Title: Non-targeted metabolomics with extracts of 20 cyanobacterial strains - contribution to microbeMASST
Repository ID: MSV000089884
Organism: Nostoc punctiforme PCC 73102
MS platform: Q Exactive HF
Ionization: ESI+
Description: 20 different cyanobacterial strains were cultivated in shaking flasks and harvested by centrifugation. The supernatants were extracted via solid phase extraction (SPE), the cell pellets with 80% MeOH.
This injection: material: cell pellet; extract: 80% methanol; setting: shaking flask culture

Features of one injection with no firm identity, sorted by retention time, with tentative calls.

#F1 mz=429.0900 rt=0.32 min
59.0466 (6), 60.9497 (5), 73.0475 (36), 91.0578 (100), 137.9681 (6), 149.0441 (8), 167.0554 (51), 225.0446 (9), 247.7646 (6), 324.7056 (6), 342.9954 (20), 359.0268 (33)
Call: Likely siloxane background ion. Confidence 0.95.

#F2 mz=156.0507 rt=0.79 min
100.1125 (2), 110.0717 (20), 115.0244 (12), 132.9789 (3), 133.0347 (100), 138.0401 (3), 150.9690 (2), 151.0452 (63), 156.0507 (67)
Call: Likely magnesium adduct ion: MgC5H10NO3+. Confidence 0.52.

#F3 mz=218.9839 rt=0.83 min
84.0815 (6), 84.9603 (16), 119.0856 (2), 130.0864 (3), 134.9991 (3, C4H4N2NaS+), 135.1163 (1), 159.0505 (2), 161.1329 (1), 162.9943 (4, C5H4N2NaOS+), 172.9787 (4), 180.9315 (3), 181.0744 (1), 190.9887 (20, C6H4N2NaO2S+), 196.0612 (2), 198.9409 (6), 200.9728 (9), 203.1434 (4), 205.0668 (4), 214.0712 (6), 218.9838 (100, C7H4N2NaO3S+ precursor)
Call: Ion formula probably C7H4N2NaO3S+. This spectrum alone may not be enough to confirm it. Confidence 0.69.
